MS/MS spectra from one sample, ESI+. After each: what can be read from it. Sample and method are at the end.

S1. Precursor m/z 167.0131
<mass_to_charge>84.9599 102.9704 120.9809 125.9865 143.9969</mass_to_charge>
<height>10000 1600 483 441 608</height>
Reads as inorganic or metal-containing ion. Eluted at 318 s.

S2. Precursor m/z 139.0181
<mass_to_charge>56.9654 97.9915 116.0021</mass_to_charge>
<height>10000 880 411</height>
Likely calcium adduct ion: CaC4H7N2O+. Eluted at 331 s.

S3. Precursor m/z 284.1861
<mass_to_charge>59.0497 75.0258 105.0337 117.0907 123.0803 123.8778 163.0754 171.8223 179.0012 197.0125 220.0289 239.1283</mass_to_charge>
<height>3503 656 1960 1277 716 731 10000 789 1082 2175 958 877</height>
Likely formula C15H22O4 ([M+NH4]+, ion C15H26NO4+). Much of the strong signal is not assigned to this ion. Eluted at 343 s.

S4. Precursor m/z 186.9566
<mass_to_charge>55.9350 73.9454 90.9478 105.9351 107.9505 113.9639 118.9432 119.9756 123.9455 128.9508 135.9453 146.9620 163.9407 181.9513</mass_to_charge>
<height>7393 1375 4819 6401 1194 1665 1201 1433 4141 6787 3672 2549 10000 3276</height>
Reads as inorganic or metal-containing ion. Eluted at 308 s.

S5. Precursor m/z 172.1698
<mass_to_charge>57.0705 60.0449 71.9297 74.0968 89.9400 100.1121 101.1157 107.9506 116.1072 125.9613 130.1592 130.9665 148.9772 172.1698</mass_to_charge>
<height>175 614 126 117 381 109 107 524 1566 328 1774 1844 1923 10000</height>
Composition C10H22NO+; not identified further. Eluted at 375 s.

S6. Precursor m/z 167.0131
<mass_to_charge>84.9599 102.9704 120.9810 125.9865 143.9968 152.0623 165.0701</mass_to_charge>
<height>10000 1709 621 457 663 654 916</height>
Reads as inorganic or metal-containing ion. Eluted at 375 s.

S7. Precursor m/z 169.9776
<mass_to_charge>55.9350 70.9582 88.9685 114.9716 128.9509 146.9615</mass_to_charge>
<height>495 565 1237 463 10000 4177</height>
Reads as inorganic or metal-containing ion. Eluted at 344 s.

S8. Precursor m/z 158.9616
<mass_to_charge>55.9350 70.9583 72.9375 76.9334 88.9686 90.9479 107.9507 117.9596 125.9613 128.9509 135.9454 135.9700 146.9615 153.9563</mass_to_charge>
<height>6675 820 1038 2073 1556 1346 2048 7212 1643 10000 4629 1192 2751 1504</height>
Reads as inorganic or metal-containing ion. Eluted at 294 s.

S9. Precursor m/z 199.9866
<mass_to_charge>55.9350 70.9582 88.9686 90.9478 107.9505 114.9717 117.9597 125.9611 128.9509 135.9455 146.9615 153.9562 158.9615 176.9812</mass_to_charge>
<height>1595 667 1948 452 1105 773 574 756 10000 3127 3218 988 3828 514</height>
Reads as inorganic or metal-containing ion. Eluted at 292 s.

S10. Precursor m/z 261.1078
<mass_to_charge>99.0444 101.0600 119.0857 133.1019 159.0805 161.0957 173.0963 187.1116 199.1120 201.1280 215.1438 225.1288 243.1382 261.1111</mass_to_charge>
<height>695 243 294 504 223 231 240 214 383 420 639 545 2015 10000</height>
Not annotated. Eluted at 349 s.

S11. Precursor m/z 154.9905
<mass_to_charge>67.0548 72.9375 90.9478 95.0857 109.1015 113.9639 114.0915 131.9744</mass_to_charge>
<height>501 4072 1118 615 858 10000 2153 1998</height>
Likely iron adduct ion: FeC4H7N2O+. Eluted at 363 s.

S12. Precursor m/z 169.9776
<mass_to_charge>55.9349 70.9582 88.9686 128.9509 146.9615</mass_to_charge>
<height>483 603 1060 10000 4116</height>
Reads as inorganic or metal-containing ion. Eluted at 293 s.

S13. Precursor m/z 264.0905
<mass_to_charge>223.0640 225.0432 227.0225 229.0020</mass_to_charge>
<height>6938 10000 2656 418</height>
Reads as siloxane background ion. Eluted at 376 s.

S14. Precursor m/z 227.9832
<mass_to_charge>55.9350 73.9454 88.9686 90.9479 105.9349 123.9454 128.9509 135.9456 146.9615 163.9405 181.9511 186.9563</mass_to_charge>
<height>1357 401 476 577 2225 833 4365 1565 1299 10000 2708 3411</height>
Reads as inorganic or metal-containing ion. Eluted at 336 s.

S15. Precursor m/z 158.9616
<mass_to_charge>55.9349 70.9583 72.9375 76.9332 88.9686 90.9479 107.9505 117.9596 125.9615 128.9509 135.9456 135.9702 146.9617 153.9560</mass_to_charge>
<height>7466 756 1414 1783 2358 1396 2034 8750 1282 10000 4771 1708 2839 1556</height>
Reads as inorganic or metal-containing ion. Eluted at 330 s.

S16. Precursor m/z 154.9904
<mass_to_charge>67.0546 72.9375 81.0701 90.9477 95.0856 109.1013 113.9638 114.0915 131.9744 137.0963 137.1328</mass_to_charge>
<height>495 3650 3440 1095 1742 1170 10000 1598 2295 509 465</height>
Likely iron adduct ion: FeC4H7N2O+. Eluted at 294 s.

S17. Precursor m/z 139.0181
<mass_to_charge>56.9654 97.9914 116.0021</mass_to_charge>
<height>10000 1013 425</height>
Likely calcium adduct ion: CaC4H7N2O+. Eluted at 284 s.

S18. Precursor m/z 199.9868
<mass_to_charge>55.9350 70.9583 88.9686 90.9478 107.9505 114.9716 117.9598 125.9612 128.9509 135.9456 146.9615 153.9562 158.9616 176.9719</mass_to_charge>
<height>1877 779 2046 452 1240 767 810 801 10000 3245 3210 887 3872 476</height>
Reads as inorganic or metal-containing ion. Eluted at 358 s.

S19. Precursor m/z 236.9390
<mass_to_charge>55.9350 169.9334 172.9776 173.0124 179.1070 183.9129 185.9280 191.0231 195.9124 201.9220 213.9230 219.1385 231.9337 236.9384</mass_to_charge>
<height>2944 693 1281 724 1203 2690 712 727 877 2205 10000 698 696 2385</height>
Reads as inorganic or metal-containing ion. Eluted at 321 s.

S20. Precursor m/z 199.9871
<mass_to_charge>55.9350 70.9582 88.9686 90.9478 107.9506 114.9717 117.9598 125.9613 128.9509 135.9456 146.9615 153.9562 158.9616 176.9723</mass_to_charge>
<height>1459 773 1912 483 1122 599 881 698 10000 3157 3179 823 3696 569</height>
Reads as inorganic or metal-containing ion. Eluted at 384 s.

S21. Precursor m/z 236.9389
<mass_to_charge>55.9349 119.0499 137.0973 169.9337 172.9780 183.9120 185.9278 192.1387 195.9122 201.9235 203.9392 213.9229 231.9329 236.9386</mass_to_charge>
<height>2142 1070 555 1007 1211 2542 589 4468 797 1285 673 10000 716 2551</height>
Reads as inorganic or metal-containing ion. Eluted at 352 s.

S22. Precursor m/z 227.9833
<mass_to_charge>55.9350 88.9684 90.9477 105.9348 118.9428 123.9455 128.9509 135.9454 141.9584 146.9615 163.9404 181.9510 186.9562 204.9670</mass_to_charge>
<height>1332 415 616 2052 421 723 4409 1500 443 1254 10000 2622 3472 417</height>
Reads as inorganic or metal-containing ion. Eluted at 281 s.

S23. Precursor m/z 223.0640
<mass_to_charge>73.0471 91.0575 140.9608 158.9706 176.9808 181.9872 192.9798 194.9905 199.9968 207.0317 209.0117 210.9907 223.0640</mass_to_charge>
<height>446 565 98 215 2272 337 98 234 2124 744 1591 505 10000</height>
Reads as inorganic or metal-containing ion. A better scan would help confirm this. Eluted at 378 s.

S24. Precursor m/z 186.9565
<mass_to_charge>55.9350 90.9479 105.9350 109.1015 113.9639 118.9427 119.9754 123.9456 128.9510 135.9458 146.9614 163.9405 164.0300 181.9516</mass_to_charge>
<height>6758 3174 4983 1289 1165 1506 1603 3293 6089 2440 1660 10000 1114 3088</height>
Reads as inorganic or metal-containing ion. Eluted at 366 s.

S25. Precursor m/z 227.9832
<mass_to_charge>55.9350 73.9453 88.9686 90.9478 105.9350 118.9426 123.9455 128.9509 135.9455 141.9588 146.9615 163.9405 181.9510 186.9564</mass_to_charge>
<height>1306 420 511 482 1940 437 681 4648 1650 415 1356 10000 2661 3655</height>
Reads as inorganic or metal-containing ion. Eluted at 357 s.

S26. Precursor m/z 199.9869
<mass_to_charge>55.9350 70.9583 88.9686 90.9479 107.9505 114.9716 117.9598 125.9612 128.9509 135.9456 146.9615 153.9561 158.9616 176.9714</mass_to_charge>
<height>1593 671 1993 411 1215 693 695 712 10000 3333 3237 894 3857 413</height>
Reads as inorganic or metal-containing ion. Eluted at 333 s.

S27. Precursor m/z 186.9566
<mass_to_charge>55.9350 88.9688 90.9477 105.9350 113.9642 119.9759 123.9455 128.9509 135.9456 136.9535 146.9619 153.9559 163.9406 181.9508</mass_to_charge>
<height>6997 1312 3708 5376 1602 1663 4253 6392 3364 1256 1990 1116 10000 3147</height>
Reads as inorganic or metal-containing ion. Eluted at 339 s.

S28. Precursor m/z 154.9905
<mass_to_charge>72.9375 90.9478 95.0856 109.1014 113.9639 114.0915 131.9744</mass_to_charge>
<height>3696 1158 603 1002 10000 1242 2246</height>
Likely iron adduct ion: FeC4H7N2O+. Eluted at 331 s.

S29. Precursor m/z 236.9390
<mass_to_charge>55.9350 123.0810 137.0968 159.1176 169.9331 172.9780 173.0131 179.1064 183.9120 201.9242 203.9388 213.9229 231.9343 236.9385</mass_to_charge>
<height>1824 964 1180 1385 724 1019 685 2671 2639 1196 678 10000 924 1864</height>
Reads as inorganic or metal-containing ion. Eluted at 290 s.

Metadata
Source: Mus musculus
Acquired on: Q Exactive
Study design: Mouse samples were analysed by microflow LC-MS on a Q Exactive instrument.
Preparation in this study: Microflow LC on a Q Exactive.
Method: microflow LC, Q Exactive
Study: 07192021 samples QE data
Tags: mouse
Accession: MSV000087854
